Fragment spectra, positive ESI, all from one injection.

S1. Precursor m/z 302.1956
55.0551   6 (C4H7+),
70.0658   8 (C4H8N+),
84.0813   11 (C5H10N+),
86.0970   42 (C5H12N+),
100.0761   12 (C5H10NO+),
101.0602   15 (C5H9O2+),
112.0761   46 (C6H10NO+),
140.0707   40 (C7H10NO2+),
143.1180   22,
166.1221   5 (C10H16NO+),
171.1129   6,
184.1336   15 (C10H18NO2+),
266.1752   27 (C15H24NO3+ (loss of 2 H2O)),
302.1962   100 (precursor)
ID: Likely formula C15H27NO5 ([M+H]+, ion C15H28NO5+). This scan alone may not settle the call. It comes off at 2.5 min.

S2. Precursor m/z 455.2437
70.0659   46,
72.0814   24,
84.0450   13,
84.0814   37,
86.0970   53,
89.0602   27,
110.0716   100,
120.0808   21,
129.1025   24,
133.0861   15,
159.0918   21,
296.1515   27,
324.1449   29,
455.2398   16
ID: By mass alone: 159.0918 C10H11N2+, 133.0861 C6H13O3+, 129.1025 C6H13N2O+, 120.0808 C8H10N+, 110.0716 C5H8N3+, 89.0602 C4H9O2+, 86.0970 C5H12N+, 84.0814 C5H10N+, 84.0450 C4H6NO+, 72.0814 C4H10N+, 70.0659 C4H8N+. Commonly read as 159.0918 (tryptophan immonium), 120.0808 (phenylalanine immonium), 110.0716 (histidine immonium), though other structures fit. Formula: undetermined. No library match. It comes off at 2.5 min.

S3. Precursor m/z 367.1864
55.0550   7 (C4H7+),
56.0502   5 (C3H6N+),
70.0659   26 (C4H8N+),
72.0815   13 (C4H10N+),
84.0447   7 (C4H6NO+),
84.0814   28 (C5H10N+),
86.0970   30 (C5H12N+),
101.0602   5 (C5H9O2+),
116.0707   6 (C5H10NO2+),
120.0810   14 (C8H10N+),
129.1023   10 (C6H13N2O+),
136.0749   5,
249.1230   26 (C13H17N2O3+),
367.1856   100 (precursor)
ID: Tentative composition C18H27N2O6+. This ion alone may not settle the call. It comes off at 2.5 min.

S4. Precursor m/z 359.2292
70.0658   4 (C4H8N+),
72.0815   5 (C4H10N+),
84.0814   5 (C5H10N+),
86.0970   83 (C5H12N+),
87.0559   5 (C3H7N2O+),
129.1024   5 (C6H13N2O+),
132.1020   8 (C6H14NO2+),
141.1023   12 (C7H13N2O+),
155.1180   22 (C8H15N2O+),
166.0864   5 (C9H12NO2+),
183.1129   23 (C9H15N2O2+),
200.1395   100 (C9H18N3O2+),
228.1345   20 (C10H18N3O3+),
325.1763   5
ID: [M+H]+ of C16H30N4O5; a weak lead is Asn-Leu-Ile, CCC(C)C(NC(=O)C(CC(C)C)NC(=O)C(N)CC(N)=O)C(=O)O or something close to it. It comes off at 2.5 min.

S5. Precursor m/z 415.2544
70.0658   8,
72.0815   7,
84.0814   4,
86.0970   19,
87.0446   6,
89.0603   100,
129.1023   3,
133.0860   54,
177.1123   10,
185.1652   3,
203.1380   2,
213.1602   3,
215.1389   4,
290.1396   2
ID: By mass alone: 133.0860 C6H13O3+, 89.0603 C4H9O2+, 87.0446 C4H7O2+, 86.0970 C5H12N+, 72.0815 C4H10N+, 70.0658 C4H8N+. Commonly read as 133.0860 (polyethylene glycol unit), 89.0603 (polyethylene glycol unit), 86.0970 (leucine or isoleucine immonium), though other structures fit. Formula candidates: C19H35N4O6+ (score 0.18, explains 97%). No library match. It comes off at 2.5 min.

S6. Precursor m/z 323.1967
70.0657   6 (C4H8N+),
71.0863   3 (C5H11+),
72.0816   3 (C4H10N+),
84.0813   27 (C5H10N+),
86.0971   10 (C5H12N+),
96.0449   8 (C5H6NO+),
99.0810   3 (C6H11O+),
124.0759   29 (C7H10NO+),
129.1026   4 (C6H13N2O+),
130.0864   26 (C6H12NO2+),
223.1444   3 (C12H19N2O2+),
225.1233   4 (C11H17N2O3+ (loss of C6H10O)),
228.1595   4 (C12H22NO3+ (loss of C5H5NO)),
323.1966   100 (precursor)
ID: Tentative composition C17H27N2O4+. The call may need more than this one scan. It comes off at 2.5 min.

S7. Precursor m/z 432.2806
70.0659   3,
72.0815   3,
84.0814   3,
86.0970   6,
87.0446   5 (C4H7O2+),
89.0603   100 (C4H9O2+ (*CCOCCO)),
107.0705   2,
120.0809   2,
129.1025   2,
131.0704   2,
133.0860   58 (C6H13O3+ (*CCOCCOCCO)),
177.1123   16 (C8H17O4+ (*CCOCCOCCOCCO)),
221.1382   2,
415.2538   13 (C18H39O10+ (loss of NH3))
ID: Likely Nonaethylene glycol, OCCOCCOCCOCCOCCOCCOCCOCCOCCO (C18H38O10, [M+NH4]+). Likely class: Organooxygen compounds. It comes off at 2.5 min.
Candidates for C18H38O10 [M+NH4]+, with the chance of each: Nonaethylene glycol, OCCOCCOCCOCCOCCOCCOCCOCCOCCO, p=0.87; other, p=0.13

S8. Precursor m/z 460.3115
70.0658   38,
72.0815   31,
84.0450   14,
84.0813   31,
86.0970   88,
89.0603   100 (C4H9O2+),
102.0555   9,
120.0810   19,
129.1026   30,
133.0861   80 (C6H13O3+),
136.0758   13,
177.1122   35 (C8H17O4+),
216.0981   13,
415.2543   22 (C18H39O10+ (loss of C2H7N))
ID: Tentative composition C20H46NO10+. Likely class: Organooxygen compounds. This scan alone may not settle the call. It comes off at 2.5 min.

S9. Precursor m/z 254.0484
70.0657   3,
72.0814   2,
84.0813   7,
86.0969   4,
120.0810   4,
129.1021   4,
149.0055   4 (C8H5OS+),
177.0246   8,
190.0321   14 (C10H8NOS+ (loss of CH2O2 + H2O)),
194.0272   5 (C9H8NO2S+ (loss of C2H4O2)),
208.0966   3,
236.0376   100 (C11H10NO3S+ (loss of H2O)),
237.0946   2,
254.0481   56 (precursor)
ID: Likely formula C11H11NO4S ([M+H]+, ion C11H12NO4S+). It comes off at 2.5 min.

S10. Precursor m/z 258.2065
70.0658   18 (C4H8N+),
84.0814   17 (C5H10N+),
86.0970   34 (C5H12N+),
87.0447   11 (C4H7O2+),
110.0604   9 (C6H8NO+),
126.0549   7 (C6H8NO2+),
129.1024   4,
194.1176   22,
212.1282   25,
222.1857   10 (C14H24NO+ (loss of 2 H2O)),
240.1220   6,
240.1710   27,
240.1962   55 (C14H26NO2+ (loss of H2O)),
258.2070   100 (precursor)
ID: Tentative composition C14H28NO3+. It comes off at 2.5 min.

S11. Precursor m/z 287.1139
70.0658   3 (C4H8N+),
84.0813   3 (C5H10N+),
86.0971   5,
160.0759   9 (C10H10NO+),
172.0870   9 (C10H10N3+),
173.1073   8 (C11H13N2+),
216.0771   4 (C11H10N3O2+ (loss of C3H5NO)),
216.1123   3,
241.0968   2,
243.0877   24 (C12H11N4O2+ (loss of C2H4O)),
244.1082   11 (C13H14N3O2+ (loss of HNCO)),
269.1028   3 (C14H13N4O2+ (loss of H2O)),
270.0862   2,
287.1139   100 (precursor)
ID: Tentatively 10-(2-hydroxyethyl)-7,8-dimethylbenzo[g]pteridine-2,4-dione, Cc1cc2nc3c(=O)[nH]c(=O)nc-3n(CCO)c2cc1C (C14H14N4O3, [M+H]+). It comes off at 2.5 min.
Candidates for C14H14N4O3 [M+H]+, with the chance of each: 10-(2-hydroxyethyl)-7,8-dimethylbenzo[g]pteridine-2,4-dione, Cc1cc2nc3c(=O)[nH]c(=O)nc-3n(CCO)c2cc1C, p=0.64; other, p=0.36

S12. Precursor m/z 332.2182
60.0452   6 (C2H6NO+),
70.0658   2,
72.0815   2,
84.0814   3,
86.0970   44 (C5H12N+),
87.0558   10 (C3H7N2O+),
100.1126   1,
128.1073   4 (C7H14NO+),
129.1024   2,
132.1020   5 (C6H14NO2+),
173.1285   100 (C8H17N2O2+),
201.1234   24 (C9H17N2O3+),
219.1338   3,
245.1862   1
ID: [M+H]+ of C15H29N3O5; a weak lead is Ser-Ile-Leu, CCC(C)C(NC(=O)C(N)CO)C(=O)NC(CC(C)C)C(=O)O or something close to it. It comes off at 2.5 min.
Candidates for C15H29N3O5 [M+H]+, with the chance of each: Ser-Ile-Ile, CCC(C)C(NC(=O)C(NC(=O)C(N)CO)C(C)CC)C(=O)O, p=0.16; Ser-Ile-Leu, CCC(C)C(NC(=O)C(N)CO)C(=O)NC(CC(C)C)C(=O)O, p=0.10; Ser-Leu-Leu, CC(C)CC(NC(=O)C(CC(C)C)NC(=O)C(N)CO)C(=O)O, p=0.04; Ser-Leu-Ile, CCC(C)C(NC(=O)C(CC(C)C)NC(=O)C(N)CO)C(=O)O, p=0.04; other, p=0.66

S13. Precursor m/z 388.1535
96.0449   1,
133.0760   1,
148.0506   28 (C7H6N3O+),
148.0869   7 (C8H10N3+),
176.0819   100 (C9H10N3O+),
388.1534   71 (precursor)
ID: Tentatively 4'-hydroxytrazodone, O=c1n(CCCN2CCN(c3ccc(O)c(Cl)c3)CC2)nc2ccccn12 (C19H22ClN5O2, [M+H]+). It comes off at 2.5 min.
Candidates for C19H22ClN5O2 [M+H]+, with the chance of each: 4'-hydroxytrazodone, O=c1n(CCCN2CCN(c3ccc(O)c(Cl)c3)CC2)nc2ccccn12, p=0.63; O=c1n(CCC[N+]2([O-])CCN(c3cccc(Cl)c3)CC2)nc2ccccn12, p=0.04; other, p=0.33

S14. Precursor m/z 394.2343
70.0658   9 (C4H8N+),
72.0815   29 (C4H10N+),
84.0814   9 (C5H10N+),
86.0970   38 (C5H12N+),
120.0810   16 (C8H10N+),
129.1024   8 (C6H13N2O+),
136.0757   100 (C8H10NO+),
235.1439   33 (C13H19N2O2+),
249.1227   5,
249.1597   25 (C14H21N2O2+),
263.1387   9 (C14H19N2O3+),
277.1556   5 (C15H21N2O3+),
295.1664   6 (C15H23N2O4+ (loss of C5H9NO)),
394.2372   6 (precursor)
ID: Likely formula C20H31N3O5 ([M+H]+, ion C20H32N3O5+). It comes off at 2.6 min.
Candidates for C20H31N3O5 [M+H]+, with the chance of each: Tyr-Val-Leu, CC(C)CC(NC(=O)C(NC(=O)C(N)Cc1ccc(O)cc1)C(C)C)C(=O)O, p=0.07; Val-Tyr-Ile, CCC(C)C(NC(=O)C(Cc1ccc(O)cc1)NC(=O)C(N)C(C)C)C(=O)O, p=0.03; other, p=0.90

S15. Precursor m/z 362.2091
70.0658   100 (C4H8N+),
72.0815   31 (C4H10N+),
84.0813   22 (C5H10N+),
86.0970   62 (C5H12N+),
104.0533   24,
120.0810   49 (C8H10N+),
129.1023   14 (C6H13N2O+),
172.1157   17,
203.1207   25,
215.1390   31 (C10H19N2O3+),
217.1366   48,
245.1312   15,
263.1391   42 (C14H19N2O3+ (loss of C5H9NO)),
362.2097   21 (precursor)
ID: Likely formula C19H27N3O4 ([M+H]+, ion C19H28N3O4+). It comes off at 2.6 min.
Candidates for C19H27N3O4 [M+H]+, with the chance of each: Pro-Phe-Val, CC(C)C(NC(=O)C(Cc1ccccc1)NC(=O)C1CCCN1)C(=O)O, p=0.09; Phe-Pro-Val, CC(C)C(NC(=O)C1CCCN1C(=O)C(N)Cc1ccccc1)C(=O)O, p=0.03; other, p=0.88

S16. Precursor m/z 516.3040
70.0658   64 (C4H8N+),
72.0814   40 (C4H10N+),
84.0814   33 (C5H10N+),
86.0970   100 (C5H12N+),
87.0446   18 (C4H7O2+),
89.0602   47 (C4H9O2+),
99.0446   14 (C5H7O2+),
116.0710   14 (C5H10NO2+),
120.0809   13 (C8H10N+),
129.1024   23 (C6H13N2O+),
133.0861   24 (C6H13O3+),
136.0757   25 (C8H10NO+),
201.1235   14 (C9H17N2O3+),
203.1025   13 (C8H15N2O4+)
ID: Likely formula C23H41N5O8 ([M+H]+, ion C23H42N5O8+). This scan alone may not settle the call. It comes off at 2.6 min.

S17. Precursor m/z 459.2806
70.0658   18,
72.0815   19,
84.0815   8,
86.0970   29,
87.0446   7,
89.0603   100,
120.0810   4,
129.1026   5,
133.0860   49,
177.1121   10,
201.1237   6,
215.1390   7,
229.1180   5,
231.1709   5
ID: By mass alone: 133.0860 C6H13O3+, 129.1026 C6H13N2O+, 89.0603 C4H9O2+, 87.0446 C4H7O2+, 86.0970 C5H12N+, 84.0815 C5H10N+, 72.0815 C4H10N+, 70.0658 C4H8N+. Commonly read as 133.0860 (polyethylene glycol unit), 89.0603 (polyethylene glycol unit), 86.0970 (leucine or isoleucine immonium), though other structures fit. Formula candidates: C21H39N4O7+ (score 0.10, explains 100%). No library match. It comes off at 2.6 min.

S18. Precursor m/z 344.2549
55.0550   2,
69.0706   2,
70.0659   4 (C4H8N+),
72.0815   36 (C4H10N+),
84.0814   3,
86.0970   100 (C5H12N+),
129.1023   2,
132.1020   4,
185.1650   59 (C10H21N2O+),
199.1806   10 (C11H23N2O+),
213.1600   18 (C11H21N2O2+),
227.1751   4 (C12H23N2O2+),
231.1725   2,
245.1862   5 (C12H25N2O3+ (loss of C5H9NO))
ID: [M+H]+ of C17H33N3O4; a weak lead is Val-Leu-Ile, CCC(C)C(NC(=O)C(CC(C)C)NC(=O)C(N)C(C)C)C(=O)O or something close to it. It comes off at 2.6 min.

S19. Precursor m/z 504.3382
70.0658   68,
72.0815   32,
84.0449   21,
84.0814   40,
86.0970   100,
89.0602   77 (C4H9O2+),
102.0554   19,
120.0809   33,
129.1020   38,
133.0861   62 (C6H13O3+),
136.0753   30,
159.0921   16,
177.1126   17 (C8H17O4+),
180.1021   17 (C10H14NO2+)
ID: Tentative composition C22H50NO11+. It comes off at 2.6 min.

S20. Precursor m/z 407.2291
70.0659   27 (C4H8N+),
72.0815   28 (C4H10N+),
84.0450   14 (C4H6NO+),
84.0814   30 (C5H10N+),
86.0970   100 (C5H12N+),
120.0810   42 (C8H10N+),
129.0661   10 (C5H9N2O2+),
129.1025   33 (C6H13N2O+),
132.1021   12 (C6H14NO2+),
166.0863   33 (C9H12NO2+),
196.1448   24 (C10H18N3O+),
197.1283   21 (C10H17N2O2+),
214.1542   12,
389.2186   11 (C20H29N4O4+ (loss of H2O))
ID: [M+H]+ of C20H30N4O5; a weak lead is Gln-Ile-Phe, CCC(C)C(NC(=O)C(N)CCC(N)=O)C(=O)NC(Cc1ccccc1)C(=O)O or something close to it. It comes off at 2.6 min.
Candidates for C20H30N4O5 [M+H]+, with the chance of each: Gln-Ile-Phe, CCC(C)C(NC(=O)C(N)CCC(N)=O)C(=O)NC(Cc1ccccc1)C(=O)O, p=0.26; Gln-Leu-Phe, CC(C)CC(NC(=O)C(N)CCC(N)=O)C(=O)NC(Cc1ccccc1)C(=O)O, p=0.08; other, p=0.66

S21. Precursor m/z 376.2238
70.0658   21 (C4H8N+),
72.0814   10 (C4H10N+),
84.0813   19 (C5H10N+),
86.0970   84 (C5H12N+),
116.0709   35 (C5H10NO2+),
120.0810   50 (C8H10N+),
129.1022   10 (C6H13N2O+),
148.0761   8 (C9H10NO+),
199.1806   16 (C11H23N2O+),
227.1760   6 (C12H23N2O2+),
233.1648   100 (C14H21N2O+),
261.1596   12 (C15H21N2O2+),
279.1703   13 (C15H23N2O3+ (loss of C5H7NO)),
376.2250   65 (precursor)
ID: Likely formula C20H29N3O4 ([M+H]+, ion C20H30N3O4+). It comes off at 2.6 min.
Candidates for C20H29N3O4 [M+H]+, with the chance of each: Phe-Ile-Pro, CCC(C)C(NC(=O)C(N)Cc1ccccc1)C(=O)N1CCCC1C(=O)O, p=0.05; Leu-Phe-Pro, CC(C)CC(N)C(=O)NC(Cc1ccccc1)C(=O)N1CCCC1C(=O)O, p=0.04; Phe-Leu-Pro, CC(C)CC(NC(=O)C(N)Cc1ccccc1)C(=O)N1CCCC1C(=O)O, p=0.04; Ile-Phe-Pro, CCC(C)C(N)C(=O)NC(Cc1ccccc1)C(=O)N1CCCC1C(=O)O, p=0.04; other, p=0.83

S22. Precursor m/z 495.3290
70.0659   47 (C4H8N+),
72.0816   38 (C4H10N+),
84.0814   37 (C5H10N+),
86.0969   100 (C5H12N+),
110.0716   61 (C5H8N3+),
120.0810   37 (C8H10N+),
129.1027   26 (C6H13N2O+),
136.0758   28 (C8H10NO+),
178.1337   18 (C10H16N3+),
183.1132   11 (C9H15N2O2+),
221.1288   19 (C12H17N2O2+),
223.1551   58,
251.1504   39 (C12H19N4O2+),
437.2348   13
ID: Likely formula C24H42N6O5 ([M+H]+, ion C24H43N6O5+). It comes off at 2.6 min.

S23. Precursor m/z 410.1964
70.0659   10 (C4H8N+),
72.0816   7 (C4H10N+),
84.0815   8 (C5H10N+),
86.0970   18 (C5H12N+),
120.0812   6 (C8H10N+),
129.1022   6 (C6H13N2O+),
150.0666   8 (C7H8N3O+),
152.0826   4 (C7H10N3O+),
168.0769   28 (C7H10N3O2+),
178.0979   10 (C9H12N3O+),
196.1083   38 (C9H14N3O2+),
212.1036   5 (C9H14N3O3+),
214.1187   56 (C9H16N3O3+),
410.1969   100 (precursor)
ID: Tentative composition C16H32N3O7S+. This ion alone may not settle the call. It comes off at 2.6 min.

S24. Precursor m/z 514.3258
70.0659   100 (C4H8N+),
72.0815   28 (C4H10N+),
84.0814   16 (C5H10N+),
86.0970   81 (C5H12N+),
120.0812   9 (C8H10N+),
129.1027   12 (C6H13N2O+),
136.0758   9 (C8H10NO+),
187.1078   67 (C8H15N2O3+),
187.1443   10 (C9H19N2O2+),
197.1283   10 (C10H17N2O2+),
201.1235   9 (C9H17N2O3+),
215.1395   9 (C10H19N2O3+),
217.1186   29 (C9H17N2O4+),
229.1543   20 (C11H21N2O3+)
ID: Tentative composition C24H44N5O7+. It comes off at 2.6 min.

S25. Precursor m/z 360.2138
70.0658   19 (C4H8N+),
72.0815   8 (C4H10N+),
84.0815   13 (C5H10N+),
86.0970   67 (C5H12N+),
110.0716   10 (C5H8N3+),
120.0811   11 (C8H10N+),
129.1026   9 (C6H13N2O+),
132.1023   8 (C6H14NO2+),
156.0762   8 (C6H10N3O2+),
170.0601   17 (C11H8NO+),
183.1124   11 (C9H15N2O2+),
201.1235   100 (C9H17N2O3+),
229.1180   14 (C10H17N2O4+),
254.1506   6 (C12H20N3O3+)
ID: [M+H]+ of C16H29N3O6; a weak lead is Leu-Asp-Ile, CCC(C)C(NC(=O)C(CC(=O)O)NC(=O)C(N)CC(C)C)C(=O)O or something close to it. It comes off at 2.6 min.
Candidates for C16H29N3O6 [M+H]+, with the chance of each: Ile-Asp-Ile, CCC(C)C(N)C(=O)NC(CC(=O)O)C(=O)NC(C(=O)O)C(C)CC, p=0.11; Leu-Asp-Leu, CC(C)CC(N)C(=O)NC(CC(=O)O)C(=O)NC(CC(C)C)C(=O)O, p=0.08; Leu-Asp-Ile, CCC(C)C(NC(=O)C(CC(=O)O)NC(=O)C(N)CC(C)C)C(=O)O, p=0.07; Ile-Asp-Leu, CCC(C)C(N)C(=O)NC(CC(=O)O)C(=O)NC(CC(C)C)C(=O)O, p=0.06; other, p=0.68

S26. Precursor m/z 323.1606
70.0659   2,
84.0815   3,
86.0971   4 (C5H12N+),
96.0449   3,
96.0814   2,
101.0602   2,
122.0602   2,
124.0760   34 (C7H10NO+),
136.0758   10 (C8H10NO+),
138.0914   3,
164.0707   100 (C9H10NO2+),
182.0813   83 (C9H12NO3+),
223.1437   4,
306.1355   2
ID: Tentative composition C16H23N2O5+. It comes off at 2.6 min.

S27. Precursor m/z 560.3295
69.0341   16 (C4H5O+),
70.0658   49,
72.0814   26,
84.0814   22,
86.0971   59,
87.0446   42 (C4H7O2+),
89.0603   100 (C4H9O2+),
99.0447   35 (C5H7O2+),
111.0444   26 (C6H7O2+),
129.1026   16,
133.0863   51 (C6H13O3+),
136.0759   16,
155.0702   18 (C8H11O3+),
201.1235   22
ID: Composition C24H50NO13+; not identified further. This scan alone may not settle the call. It comes off at 2.6 min.

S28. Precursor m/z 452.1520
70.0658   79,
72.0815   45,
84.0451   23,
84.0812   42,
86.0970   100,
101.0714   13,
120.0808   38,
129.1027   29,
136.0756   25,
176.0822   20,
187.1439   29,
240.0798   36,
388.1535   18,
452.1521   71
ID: By mass alone: 129.1027 C6H13N2O+, 120.0808 C8H10N+, 101.0714 C4H9N2O+, 86.0970 C5H12N+, 84.0812 C5H10N+, 84.0451 C4H6NO+, 72.0815 C4H10N+, 70.0658 C4H8N+. Commonly read as 120.0808 (phenylalanine immonium), 86.0970 (leucine or isoleucine immonium), 84.0812 (lysine or pipecolate immonium), though other structures fit. Formula candidates: C17H30N3O7S2+ (score 0.21, explains 93%). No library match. It comes off at 2.6 min.

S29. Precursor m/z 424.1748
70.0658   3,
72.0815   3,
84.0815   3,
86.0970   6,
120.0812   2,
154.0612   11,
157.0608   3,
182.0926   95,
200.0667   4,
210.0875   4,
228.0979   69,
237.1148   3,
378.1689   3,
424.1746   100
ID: By mass alone: 154.0612 C6H8N3O2+, 86.0970 C5H12N+. Formula candidates: C16H30N3O8S+ (score 0.30, explains 98%). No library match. It comes off at 2.6 min.

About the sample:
Source: Homo sapiens
Acquired on: Q Exactive
Clinical group: rheumatoid arthritis
Extract: methanol-water (1:1)
Time: visit T2
Method: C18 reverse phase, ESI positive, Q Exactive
Material: feces
Treatment: anti-inflammatory diet
Study: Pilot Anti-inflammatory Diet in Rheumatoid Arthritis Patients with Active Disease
